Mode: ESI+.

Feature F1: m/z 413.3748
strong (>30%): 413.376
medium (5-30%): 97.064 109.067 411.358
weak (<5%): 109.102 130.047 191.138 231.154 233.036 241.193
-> Tentative composition C29H49O+. This scan alone may not settle the call. Retention 9.8 min.

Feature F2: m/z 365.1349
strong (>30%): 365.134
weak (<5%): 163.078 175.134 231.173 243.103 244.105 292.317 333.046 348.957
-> Tentative composition C20H22NaO5+. Another ion of the same compound would help confirm this. Retention 9.7 min.

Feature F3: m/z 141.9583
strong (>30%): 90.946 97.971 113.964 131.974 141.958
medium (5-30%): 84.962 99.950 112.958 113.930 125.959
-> Reads as inorganic or metal-containing ion. Retention 10.0 min.

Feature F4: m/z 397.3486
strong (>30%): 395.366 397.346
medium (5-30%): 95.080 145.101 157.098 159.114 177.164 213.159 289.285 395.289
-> Tentative composition C28H45O+. This scan alone may not settle the call. Retention 9.4 min.

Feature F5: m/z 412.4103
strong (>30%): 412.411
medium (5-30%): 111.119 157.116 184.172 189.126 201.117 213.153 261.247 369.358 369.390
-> Tentative composition C26H54NO2+. This scan alone may not settle the call. Retention 9.5 min.

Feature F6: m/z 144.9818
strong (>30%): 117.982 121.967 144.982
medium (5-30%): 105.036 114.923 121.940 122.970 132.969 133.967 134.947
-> Tentative composition C5H2N2NaS+. This scan alone may not settle the call. Much of the strong signal is not assigned to this ion. Retention 10.0 min.

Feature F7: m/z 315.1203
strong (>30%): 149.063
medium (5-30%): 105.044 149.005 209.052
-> Tentative composition C18H19O5+. This scan alone may not settle the call. Much of the strong signal is not assigned to this ion. Retention 9.5 min.

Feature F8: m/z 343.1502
strong (>30%): 163.076 [C10H11O2+ (loss of C10H12O3)]
medium (5-30%): 105.031 163.041 164.077 275.093 [C15H15O5+ (loss of C5H8)] 289.128 341.195
-> Tentatively Di(propylene glycol) dibenzoate, CC(COCC(C)OC(=O)c1ccccc1)OC(=O)c1ccccc1 (C20H22O5, [M+H]+). This scan alone may not settle the call. Retention 9.7 min.
Possible structures for C20H22O5 [M+H]+ (probability): Di(propylene glycol) dibenzoate, CC(COCC(C)OC(=O)c1ccccc1)OC(=O)c1ccccc1 (61%); 2-(2-benzoyloxypropoxy)propyl benzoate, CC(COC(=O)c1ccccc1)OCC(C)OC(=O)c1ccccc1 (4%); 3-(2-benzoyloxypropoxy)propyl benzoate, CC(COCCCOC(=O)c1ccccc1)OC(=O)c1ccccc1 (3%); something else (32%)

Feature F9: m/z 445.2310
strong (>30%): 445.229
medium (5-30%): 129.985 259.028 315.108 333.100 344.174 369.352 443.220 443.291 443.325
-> Tentative composition C20H39NaO7P+. This scan alone may not settle the call. Retention 9.9 min.

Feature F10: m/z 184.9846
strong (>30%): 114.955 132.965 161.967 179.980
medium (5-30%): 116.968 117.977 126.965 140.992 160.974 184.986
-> Reads as inorganic or metal-containing ion. This scan alone may not settle the call. Retention 10.0 min.

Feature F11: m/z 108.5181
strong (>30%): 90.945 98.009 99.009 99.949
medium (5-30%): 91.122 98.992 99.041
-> Reads as inorganic or metal-containing ion. This scan alone may not settle the call. Retention 10.0 min.

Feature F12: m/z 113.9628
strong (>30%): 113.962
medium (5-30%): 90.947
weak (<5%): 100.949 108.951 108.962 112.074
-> Likely iron adduct ion: FeC2H4NO+. This scan alone may not settle the call. Retention 10.0 min.

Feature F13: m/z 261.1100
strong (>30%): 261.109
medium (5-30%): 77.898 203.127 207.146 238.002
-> Ion formula C13H18NaO4+; adduct and structure open. Another ion of the same compound would help confirm this. Retention 9.7 min.

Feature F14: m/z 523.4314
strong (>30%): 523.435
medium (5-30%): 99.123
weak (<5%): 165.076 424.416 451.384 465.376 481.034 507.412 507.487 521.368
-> Tentative composition C30H60NaO5+. Another ion of the same compound would help confirm this. Retention 9.6 min.

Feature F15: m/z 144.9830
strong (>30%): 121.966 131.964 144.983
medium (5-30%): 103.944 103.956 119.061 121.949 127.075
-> Reads as inorganic or metal-containing ion. Retention 9.4 min.

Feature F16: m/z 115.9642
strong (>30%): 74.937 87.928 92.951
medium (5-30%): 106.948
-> Reads as inorganic or metal-containing ion. This scan alone may not settle the call. Retention 10.0 min.

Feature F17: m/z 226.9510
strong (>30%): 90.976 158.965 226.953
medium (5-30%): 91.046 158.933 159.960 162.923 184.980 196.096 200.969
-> Likely salt cluster ion: C3HO4F3Na3+. This scan alone may not settle the call. Retention 9.9 min.

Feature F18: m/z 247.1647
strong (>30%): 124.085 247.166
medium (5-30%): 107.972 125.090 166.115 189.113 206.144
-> Tentative composition C12H19N6+. This scan alone may not settle the call. Retention 9.9 min.

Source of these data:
Organism: Homo sapiens
Instrument: maXis
Run details: extract: 80% methanol; treatment: decomposition of donor body outdoors; method: reverse phase C18, positive ESI, maXis II; material: skin swab; clinical group: deceased
Data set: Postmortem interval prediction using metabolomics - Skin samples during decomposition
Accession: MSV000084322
